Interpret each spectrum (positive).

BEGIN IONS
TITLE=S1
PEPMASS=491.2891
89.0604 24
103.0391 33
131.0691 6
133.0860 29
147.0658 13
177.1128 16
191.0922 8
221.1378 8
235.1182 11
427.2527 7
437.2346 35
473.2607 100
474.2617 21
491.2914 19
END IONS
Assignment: Best ion formula, uncertain: C28H44O5P+. The call may need more than this one scan. tR 3.0 min.

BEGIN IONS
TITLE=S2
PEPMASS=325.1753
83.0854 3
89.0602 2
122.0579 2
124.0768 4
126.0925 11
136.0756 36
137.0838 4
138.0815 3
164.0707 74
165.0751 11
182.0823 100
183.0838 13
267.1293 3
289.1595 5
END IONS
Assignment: Best ion formula, uncertain: C16H25N2O5+. This ion alone may not settle the call. tR 3.0 min.
Peaks: 124.0768: C7H10NO+; 126.0925: C7H12NO+; 136.0756: C8H10NO+; 164.0707: C9H10NO2+; 182.0823: C9H12NO3+

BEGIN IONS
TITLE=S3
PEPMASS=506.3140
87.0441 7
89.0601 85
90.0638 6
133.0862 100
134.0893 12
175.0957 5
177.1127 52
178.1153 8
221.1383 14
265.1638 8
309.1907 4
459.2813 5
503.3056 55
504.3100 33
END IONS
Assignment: Ion C21H48NO12+, likely [M+NH4]+ of C21H44O12; structure open. This scan alone may not settle the call. tR 3.0 min.
Peaks: 87.0441: C4H7O2+; 89.0601: C4H9O2+; 177.1127: C8H17O4+; 221.1383: C10H21O5+; 265.1638: C12H25O6+; 459.2813: C20H43O11+ (loss of CH5NO)

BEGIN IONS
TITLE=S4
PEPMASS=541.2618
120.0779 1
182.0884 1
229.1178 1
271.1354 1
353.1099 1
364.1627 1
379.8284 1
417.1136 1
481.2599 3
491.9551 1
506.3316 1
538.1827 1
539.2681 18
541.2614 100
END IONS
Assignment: Best ion formula, uncertain: C22H46KO12+. This ion alone may not settle the call. tR 3.0 min.

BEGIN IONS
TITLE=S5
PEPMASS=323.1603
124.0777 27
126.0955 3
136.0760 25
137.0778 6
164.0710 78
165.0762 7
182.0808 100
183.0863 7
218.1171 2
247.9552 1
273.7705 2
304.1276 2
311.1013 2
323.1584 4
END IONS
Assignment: Best ion formula, uncertain: C16H23N2O5+. tR 3.0 min.
Peaks: 136.0760: C8H10NO+; 164.0710: C9H10NO2+; 182.0808: C9H12NO3+; 323.1584: C16H23N2O5+ precursor

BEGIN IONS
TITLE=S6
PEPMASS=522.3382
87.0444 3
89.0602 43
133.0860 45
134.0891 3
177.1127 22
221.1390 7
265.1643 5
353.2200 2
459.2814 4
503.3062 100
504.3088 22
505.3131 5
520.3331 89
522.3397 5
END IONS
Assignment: [M+NH4]+ of C22H46O12; best candidate, uncertain: undecaethylene glycol, OCCOCCOCCOCCOCCOCCOCCOCCOCCOCCOCCO. What was isolated is the M+2 isotope of that ion. tR 3.1 min.

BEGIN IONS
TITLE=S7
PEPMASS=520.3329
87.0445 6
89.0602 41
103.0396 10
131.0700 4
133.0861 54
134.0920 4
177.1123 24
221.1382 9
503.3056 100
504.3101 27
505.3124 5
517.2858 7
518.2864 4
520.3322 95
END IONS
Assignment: Likely undecaethylene glycol, OCCOCCOCCOCCOCCOCCOCCOCCOCCOCCOCCO (C22H46O12, [M+NH4]+). tR 3.1 min.
Possible structures for C22H46O12 [M+NH4]+ (probability): undecaethylene glycol, OCCOCCOCCOCCOCCOCCOCCOCCOCCOCCOCCO 85%; other 15%
Peaks: 87.0445: C4H7O2+; 89.0602: C4H9O2+ from *CCOCCO; 103.0396: C4H7O3+; 131.0700: C6H11O3+; 177.1123: C8H17O4+ from *CCOCCOCCOCCO; 221.1382: C10H21O5+ from *CCOCCOCCOCCOCCO; 503.3056: C22H47O12+ (loss of NH3); 520.3322: C22H50NO12+ precursor

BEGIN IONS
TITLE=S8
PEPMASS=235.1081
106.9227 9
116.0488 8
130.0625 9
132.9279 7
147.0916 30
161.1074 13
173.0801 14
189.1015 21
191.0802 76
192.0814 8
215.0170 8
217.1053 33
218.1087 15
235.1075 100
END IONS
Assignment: Ion C12H15N2O3+, likely [M+H]+ of C12H14N2O3; structure open. tR 3.1 min.

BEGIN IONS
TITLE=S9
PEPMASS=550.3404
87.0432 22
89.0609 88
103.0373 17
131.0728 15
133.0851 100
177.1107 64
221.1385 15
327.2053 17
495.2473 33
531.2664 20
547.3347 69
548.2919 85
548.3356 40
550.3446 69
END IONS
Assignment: Best ion formula, uncertain: C23H52NO13+. This scan alone may not settle the call. tR 3.1 min.

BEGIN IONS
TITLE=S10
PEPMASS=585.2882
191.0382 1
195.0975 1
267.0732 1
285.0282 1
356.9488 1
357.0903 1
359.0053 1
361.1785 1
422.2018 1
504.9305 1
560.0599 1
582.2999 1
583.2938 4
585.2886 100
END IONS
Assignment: Best ion formula, uncertain: C24H50KO13+. This scan alone may not settle the call. tR 3.1 min.

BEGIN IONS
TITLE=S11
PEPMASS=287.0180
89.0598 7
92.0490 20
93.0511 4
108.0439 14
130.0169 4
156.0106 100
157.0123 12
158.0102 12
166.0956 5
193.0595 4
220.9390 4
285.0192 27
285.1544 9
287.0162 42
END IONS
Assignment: Small ions: 89.0598 C4H9O2+. No confident formula. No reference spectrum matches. tR 3.1 min.

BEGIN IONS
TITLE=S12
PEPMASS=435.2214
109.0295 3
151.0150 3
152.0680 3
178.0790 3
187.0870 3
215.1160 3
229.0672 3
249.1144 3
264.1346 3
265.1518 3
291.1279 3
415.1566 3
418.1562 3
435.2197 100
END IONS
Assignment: Best ion formula, uncertain: C18H36NaO10+. This ion alone may not settle the call. tR 3.2 min.

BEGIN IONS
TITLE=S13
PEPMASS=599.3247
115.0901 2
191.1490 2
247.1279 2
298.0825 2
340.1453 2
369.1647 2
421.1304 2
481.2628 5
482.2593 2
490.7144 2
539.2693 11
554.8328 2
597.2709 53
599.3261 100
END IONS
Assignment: Best ion formula, uncertain: C25H52NaO14+. This ion alone may not settle the call. tR 3.2 min.

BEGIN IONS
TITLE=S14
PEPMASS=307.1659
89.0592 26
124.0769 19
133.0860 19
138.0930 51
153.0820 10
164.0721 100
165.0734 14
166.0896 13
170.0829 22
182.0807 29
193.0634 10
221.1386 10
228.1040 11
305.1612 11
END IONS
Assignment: Ion C16H23N2O4+, likely [M+H]+ of C16H22N2O4; structure open. This scan alone may not settle the call. tR 3.2 min.
Peaks: 124.0769: C7H10NO+; 164.0721: C9H10NO2+; 182.0807: C9H12NO3+

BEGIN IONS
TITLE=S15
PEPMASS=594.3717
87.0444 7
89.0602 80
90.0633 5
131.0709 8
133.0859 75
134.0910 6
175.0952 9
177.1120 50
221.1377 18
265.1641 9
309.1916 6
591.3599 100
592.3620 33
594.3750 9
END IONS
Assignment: Ion C25H56NO14+, likely [M+NH4]+ of C25H52O14; structure open. Class: Organooxygen compounds. tR 3.2 min.
Possible structures for C25H52O14 [M+NH4]+ (probability): OCCOCCOCCOCCOCCOCCOCCOCCOCCOCCOCCOCCOCO (in silico) 8%; OCCOCCOCCOCCOCCOCCOCCOCCOCCOCCOCCOCC(O)CO (in silico) 5%; other 87%
Peaks: 87.0444: C4H7O2+; 89.0602: C4H9O2+; 131.0709: C6H11O3+; 177.1120: C8H17O4+; 221.1377: C10H21O5+; 265.1641: C12H25O6+; 309.1916: C14H29O7+; 594.3750: C25H56NO14+ precursor

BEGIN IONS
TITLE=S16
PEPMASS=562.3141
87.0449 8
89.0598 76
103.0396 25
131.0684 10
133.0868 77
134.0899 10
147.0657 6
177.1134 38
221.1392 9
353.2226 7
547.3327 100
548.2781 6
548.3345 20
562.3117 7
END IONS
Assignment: Small ions: 103.0396 C4H7O3+, 89.0598 C4H9O2+, 87.0449 C4H7O2+. No confident formula. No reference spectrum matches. tR 3.2 min.

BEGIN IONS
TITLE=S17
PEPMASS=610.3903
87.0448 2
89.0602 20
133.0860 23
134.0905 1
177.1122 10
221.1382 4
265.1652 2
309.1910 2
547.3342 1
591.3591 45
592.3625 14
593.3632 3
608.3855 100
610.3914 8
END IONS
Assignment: [M+NH4]+ of C26H54O14; best candidate, uncertain: HO-PEG13-OH, OCCOCCOCCOCCOCCOCCOCCOCCOCCOCCOCCOCCOCCO. What was isolated is the M+2 isotope of that ion. tR 3.2 min.

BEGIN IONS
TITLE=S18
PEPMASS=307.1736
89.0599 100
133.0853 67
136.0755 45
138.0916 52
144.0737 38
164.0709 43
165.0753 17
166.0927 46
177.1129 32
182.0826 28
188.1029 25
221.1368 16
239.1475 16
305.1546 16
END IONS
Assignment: Small ions: 89.0599 C4H9O2+. No confident formula. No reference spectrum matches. tR 3.2 min.

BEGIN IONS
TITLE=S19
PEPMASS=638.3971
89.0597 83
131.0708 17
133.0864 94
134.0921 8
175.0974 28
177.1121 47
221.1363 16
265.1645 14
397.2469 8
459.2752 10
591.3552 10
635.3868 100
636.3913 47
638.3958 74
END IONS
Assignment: Ion C27H60NO15+, likely [M+NH4]+ of C27H56O15; structure open. Class: Organooxygen compounds. tR 3.2 min.
Possible structures for C27H56O15 [M+NH4]+ (probability): OCCOCCOCCOCCOCCOCCOCCOCCOCCOCCOCCOCCOCCOCO (in silico) 6%; OCCOCCOCCOCCOCCOCCOCCOCCOCCOCCOCCOCCOCC(O)CO (in silico) 5%; other 89%
Peaks: 89.0597: C4H9O2+; 131.0708: C6H11O3+; 175.0974: C8H15O4+; 177.1121: C8H17O4+; 265.1645: C12H25O6+

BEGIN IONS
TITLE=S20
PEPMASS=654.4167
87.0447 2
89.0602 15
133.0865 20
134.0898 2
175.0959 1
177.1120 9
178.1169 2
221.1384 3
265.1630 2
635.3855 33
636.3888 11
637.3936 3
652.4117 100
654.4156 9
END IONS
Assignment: [M+NH4]+ of C28H58O15; best candidate, uncertain: HO-PEG14-OH, OCCOCCOCCOCCOCCOCCOCCOCCOCCOCCOCCOCCOCCOCCO. What was isolated is the M+2 isotope of that ion. tR 3.2 min.

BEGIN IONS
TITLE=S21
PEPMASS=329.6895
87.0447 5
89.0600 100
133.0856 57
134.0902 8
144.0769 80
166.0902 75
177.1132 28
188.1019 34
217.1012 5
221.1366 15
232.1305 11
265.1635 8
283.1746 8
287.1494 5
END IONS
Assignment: Small ions: 89.0600 C4H9O2+, 87.0447 C4H7O2+. No confident formula. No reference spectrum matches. tR 3.3 min.

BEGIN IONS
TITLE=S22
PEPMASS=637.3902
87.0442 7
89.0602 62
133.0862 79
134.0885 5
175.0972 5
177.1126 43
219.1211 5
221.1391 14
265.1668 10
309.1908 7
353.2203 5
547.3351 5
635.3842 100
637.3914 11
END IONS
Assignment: [M+H]+ of C28H58O15; best candidate, uncertain: HO-PEG14-OH, OCCOCCOCCOCCOCCOCCOCCOCCOCCOCCOCCOCCOCCOCCO. What was isolated is the M+2 isotope of that ion. tR 3.3 min.

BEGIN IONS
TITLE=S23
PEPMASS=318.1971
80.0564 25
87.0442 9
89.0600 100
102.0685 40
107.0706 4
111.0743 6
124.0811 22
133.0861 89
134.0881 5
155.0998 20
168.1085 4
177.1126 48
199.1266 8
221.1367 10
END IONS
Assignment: Small ions: 89.0600 C4H9O2+, 87.0442 C4H7O2+. No confident formula. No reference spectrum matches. tR 3.3 min.

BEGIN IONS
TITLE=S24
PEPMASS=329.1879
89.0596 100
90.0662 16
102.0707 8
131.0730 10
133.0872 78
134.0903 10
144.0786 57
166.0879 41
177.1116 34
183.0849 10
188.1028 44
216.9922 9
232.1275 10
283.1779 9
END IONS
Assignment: Likely labetalol, CC(CCc1ccccc1)NCC(O)c1ccc(O)c(C(N)=O)c1 (C19H24N2O3, [M+H]+). This scan alone may not settle the call. tR 3.3 min.
Possible structures for C19H24N2O3 [M+H]+ (probability): labetalol, CC(CCc1ccccc1)NCC(O)c1ccc(O)c(C(N)=O)c1 75%; other 25%
Peaks: 131.0730: C9H9N+•

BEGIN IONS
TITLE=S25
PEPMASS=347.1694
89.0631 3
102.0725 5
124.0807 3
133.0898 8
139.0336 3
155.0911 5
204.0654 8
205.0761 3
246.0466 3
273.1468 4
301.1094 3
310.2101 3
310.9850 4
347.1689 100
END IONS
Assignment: Best ion formula, uncertain: C16H27O8+. This scan alone may not settle the call. tR 3.3 min.

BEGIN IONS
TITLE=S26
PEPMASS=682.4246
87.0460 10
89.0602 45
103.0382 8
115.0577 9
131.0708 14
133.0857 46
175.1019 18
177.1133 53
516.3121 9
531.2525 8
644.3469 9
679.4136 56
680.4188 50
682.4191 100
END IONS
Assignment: Ion C29H64NO16+, likely [M+NH4]+ of C29H60O16; structure open. tR 3.3 min.

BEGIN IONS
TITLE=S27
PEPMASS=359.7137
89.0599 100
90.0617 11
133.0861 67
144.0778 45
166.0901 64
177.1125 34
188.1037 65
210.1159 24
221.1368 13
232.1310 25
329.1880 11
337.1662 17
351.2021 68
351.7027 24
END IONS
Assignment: Small ions: 89.0599 C4H9O2+. No confident formula. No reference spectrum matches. tR 3.3 min.

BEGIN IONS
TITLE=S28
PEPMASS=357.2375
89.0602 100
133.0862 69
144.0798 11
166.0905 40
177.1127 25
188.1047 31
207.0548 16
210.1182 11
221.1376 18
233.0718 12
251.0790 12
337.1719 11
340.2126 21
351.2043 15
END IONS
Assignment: Precursor loses NH3 to 340.2126. Small ions: 89.0602 C4H9O2+. No confident formula. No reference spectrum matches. tR 3.3 min.

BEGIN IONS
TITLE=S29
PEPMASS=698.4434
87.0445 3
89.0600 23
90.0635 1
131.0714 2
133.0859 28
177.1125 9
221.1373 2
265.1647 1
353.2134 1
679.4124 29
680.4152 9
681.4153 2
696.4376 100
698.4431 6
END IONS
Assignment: Small ions: 89.0600 C4H9O2+. Ranked ion formulas (unconfirmed): C37H64NO11+ 0.16. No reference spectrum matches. tR 3.3 min.

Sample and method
Organism: Homo sapiens
Acquired on: maXis
Study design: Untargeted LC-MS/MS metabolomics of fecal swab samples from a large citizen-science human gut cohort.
Material: feces
Extract: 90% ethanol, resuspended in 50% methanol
Clinical group: unhealthy (not otherwise specified)
Project: AmericanGut3K dataset
